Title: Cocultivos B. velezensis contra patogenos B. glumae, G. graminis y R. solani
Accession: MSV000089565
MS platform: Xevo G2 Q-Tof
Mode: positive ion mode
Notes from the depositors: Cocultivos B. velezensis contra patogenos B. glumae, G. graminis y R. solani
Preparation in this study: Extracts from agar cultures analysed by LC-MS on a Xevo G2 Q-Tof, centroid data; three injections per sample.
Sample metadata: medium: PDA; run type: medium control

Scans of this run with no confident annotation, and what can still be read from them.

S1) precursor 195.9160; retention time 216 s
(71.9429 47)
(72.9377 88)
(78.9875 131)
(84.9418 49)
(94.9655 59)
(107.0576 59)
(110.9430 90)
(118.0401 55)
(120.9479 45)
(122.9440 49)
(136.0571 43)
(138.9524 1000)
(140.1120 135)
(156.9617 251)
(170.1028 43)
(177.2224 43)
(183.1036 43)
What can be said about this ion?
Likely inorganic or metal-containing ion.

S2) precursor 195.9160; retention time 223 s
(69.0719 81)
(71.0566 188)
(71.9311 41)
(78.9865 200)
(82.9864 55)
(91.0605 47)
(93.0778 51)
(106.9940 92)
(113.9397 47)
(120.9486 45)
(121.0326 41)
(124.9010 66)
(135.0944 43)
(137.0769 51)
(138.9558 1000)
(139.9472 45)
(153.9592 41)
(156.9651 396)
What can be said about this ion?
Likely inorganic or metal-containing ion.

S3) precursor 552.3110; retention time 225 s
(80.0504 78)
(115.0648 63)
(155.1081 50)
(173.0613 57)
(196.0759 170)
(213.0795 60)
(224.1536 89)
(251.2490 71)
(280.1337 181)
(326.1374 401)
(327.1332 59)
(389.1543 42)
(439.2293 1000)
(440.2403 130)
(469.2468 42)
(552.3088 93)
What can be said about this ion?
By mass alone: 155.1081 C9H15O2+, 80.0504 C5H6N+.

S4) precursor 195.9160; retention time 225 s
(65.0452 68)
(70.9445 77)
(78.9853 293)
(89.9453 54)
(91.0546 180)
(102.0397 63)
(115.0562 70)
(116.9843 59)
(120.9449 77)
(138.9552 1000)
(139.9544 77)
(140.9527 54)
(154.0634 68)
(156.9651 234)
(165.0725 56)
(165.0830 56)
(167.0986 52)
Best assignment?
Likely inorganic or metal-containing ion.

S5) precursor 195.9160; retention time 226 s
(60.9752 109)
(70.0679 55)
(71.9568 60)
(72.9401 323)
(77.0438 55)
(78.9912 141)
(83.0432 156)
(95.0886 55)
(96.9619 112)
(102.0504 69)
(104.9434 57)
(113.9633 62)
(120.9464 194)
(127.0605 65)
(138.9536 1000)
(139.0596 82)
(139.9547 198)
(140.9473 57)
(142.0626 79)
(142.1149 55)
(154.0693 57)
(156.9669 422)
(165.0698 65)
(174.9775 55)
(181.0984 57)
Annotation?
Likely inorganic or metal-containing ion.

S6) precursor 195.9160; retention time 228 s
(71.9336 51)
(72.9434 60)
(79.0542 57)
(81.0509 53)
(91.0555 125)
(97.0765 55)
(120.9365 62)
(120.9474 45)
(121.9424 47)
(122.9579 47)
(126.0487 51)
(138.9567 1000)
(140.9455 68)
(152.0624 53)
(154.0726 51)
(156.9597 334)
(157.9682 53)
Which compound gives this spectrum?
Likely inorganic or metal-containing ion.

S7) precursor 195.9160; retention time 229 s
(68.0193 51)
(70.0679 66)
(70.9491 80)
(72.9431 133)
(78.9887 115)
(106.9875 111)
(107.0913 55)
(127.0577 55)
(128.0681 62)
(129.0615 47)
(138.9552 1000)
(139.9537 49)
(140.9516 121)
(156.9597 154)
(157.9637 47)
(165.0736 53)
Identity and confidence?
Likely inorganic or metal-containing ion.

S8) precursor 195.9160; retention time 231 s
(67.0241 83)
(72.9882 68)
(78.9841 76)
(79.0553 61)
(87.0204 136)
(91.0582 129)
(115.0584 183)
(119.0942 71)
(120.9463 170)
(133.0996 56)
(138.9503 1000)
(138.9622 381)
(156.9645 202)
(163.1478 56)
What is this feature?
Likely inorganic or metal-containing ion. A better scan would help confirm this.

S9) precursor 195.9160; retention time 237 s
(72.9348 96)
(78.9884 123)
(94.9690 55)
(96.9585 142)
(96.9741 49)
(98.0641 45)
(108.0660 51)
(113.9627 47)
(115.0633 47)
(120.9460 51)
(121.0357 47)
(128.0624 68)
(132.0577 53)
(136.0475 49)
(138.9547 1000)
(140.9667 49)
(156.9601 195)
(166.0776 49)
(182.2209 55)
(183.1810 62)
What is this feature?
Likely inorganic or metal-containing ion.

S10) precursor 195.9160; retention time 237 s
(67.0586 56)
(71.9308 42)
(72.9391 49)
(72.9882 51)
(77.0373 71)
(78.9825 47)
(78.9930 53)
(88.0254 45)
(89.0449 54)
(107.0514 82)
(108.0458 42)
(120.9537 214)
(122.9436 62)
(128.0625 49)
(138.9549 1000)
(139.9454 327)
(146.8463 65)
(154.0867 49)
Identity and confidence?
Likely inorganic or metal-containing ion.

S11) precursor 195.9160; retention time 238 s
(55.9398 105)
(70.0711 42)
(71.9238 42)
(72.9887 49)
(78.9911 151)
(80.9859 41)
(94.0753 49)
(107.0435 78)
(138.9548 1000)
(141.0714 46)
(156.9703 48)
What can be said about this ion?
Likely inorganic or metal-containing ion.

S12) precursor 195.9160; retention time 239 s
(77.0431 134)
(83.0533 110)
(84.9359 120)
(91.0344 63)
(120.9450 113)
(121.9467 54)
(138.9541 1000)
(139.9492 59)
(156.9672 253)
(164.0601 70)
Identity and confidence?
Likely inorganic or metal-containing ion.

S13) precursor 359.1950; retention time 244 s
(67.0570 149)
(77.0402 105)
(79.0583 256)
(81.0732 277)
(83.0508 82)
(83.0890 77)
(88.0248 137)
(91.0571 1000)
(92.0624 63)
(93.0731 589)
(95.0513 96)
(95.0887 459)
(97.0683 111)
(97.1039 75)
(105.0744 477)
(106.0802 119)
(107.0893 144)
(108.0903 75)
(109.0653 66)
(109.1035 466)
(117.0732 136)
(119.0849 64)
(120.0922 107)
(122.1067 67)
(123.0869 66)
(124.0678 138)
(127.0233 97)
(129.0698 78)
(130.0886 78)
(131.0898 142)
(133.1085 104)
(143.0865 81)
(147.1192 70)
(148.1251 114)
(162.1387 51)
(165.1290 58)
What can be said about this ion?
By mass alone: 165.1290 C11H17O+, 143.0865 C11H11+.

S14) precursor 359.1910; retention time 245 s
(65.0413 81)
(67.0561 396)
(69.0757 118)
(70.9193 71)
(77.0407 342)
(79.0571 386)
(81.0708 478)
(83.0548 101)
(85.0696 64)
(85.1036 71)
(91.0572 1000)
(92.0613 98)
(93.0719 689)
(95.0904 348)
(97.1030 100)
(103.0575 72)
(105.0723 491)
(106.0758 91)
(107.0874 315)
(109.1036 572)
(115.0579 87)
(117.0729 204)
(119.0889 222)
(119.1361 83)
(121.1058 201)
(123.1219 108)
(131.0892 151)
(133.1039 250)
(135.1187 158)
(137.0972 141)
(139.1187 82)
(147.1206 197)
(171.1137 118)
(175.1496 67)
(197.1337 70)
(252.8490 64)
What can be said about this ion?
By mass alone: 137.0972 C9H13O+, 81.0708 C6H9+.

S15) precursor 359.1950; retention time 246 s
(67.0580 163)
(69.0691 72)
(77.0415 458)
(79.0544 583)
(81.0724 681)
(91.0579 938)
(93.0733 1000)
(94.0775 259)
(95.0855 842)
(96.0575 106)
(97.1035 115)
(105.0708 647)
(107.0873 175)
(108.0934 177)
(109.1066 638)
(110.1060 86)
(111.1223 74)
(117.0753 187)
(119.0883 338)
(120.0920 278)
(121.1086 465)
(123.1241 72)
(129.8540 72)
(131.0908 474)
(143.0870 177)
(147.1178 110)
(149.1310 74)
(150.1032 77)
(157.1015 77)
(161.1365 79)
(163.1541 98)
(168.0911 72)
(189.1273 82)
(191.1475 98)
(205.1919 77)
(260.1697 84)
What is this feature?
By mass alone: 157.1015 C12H13+, 150.1032 C8H12N3+, 147.1178 C11H15+, 143.0870 C11H11+, 105.0708 C8H9+, 95.0855 C7H11+, 79.0544 C6H7+.

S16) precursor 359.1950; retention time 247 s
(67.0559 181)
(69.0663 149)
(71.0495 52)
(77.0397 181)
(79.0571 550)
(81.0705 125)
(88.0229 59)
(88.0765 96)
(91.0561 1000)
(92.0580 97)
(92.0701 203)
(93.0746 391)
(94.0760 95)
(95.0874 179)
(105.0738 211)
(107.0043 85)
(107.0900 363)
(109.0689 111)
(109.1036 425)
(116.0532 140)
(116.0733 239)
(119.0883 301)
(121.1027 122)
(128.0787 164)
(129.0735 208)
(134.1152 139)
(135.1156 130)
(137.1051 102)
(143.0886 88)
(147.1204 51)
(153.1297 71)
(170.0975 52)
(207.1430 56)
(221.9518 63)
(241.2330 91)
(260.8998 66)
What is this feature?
By mass alone: 121.1027 C9H13+, 88.0765 C4H10NO+, 81.0705 C6H9+, 77.0397 C6H5+, 71.0495 C4H7O+.
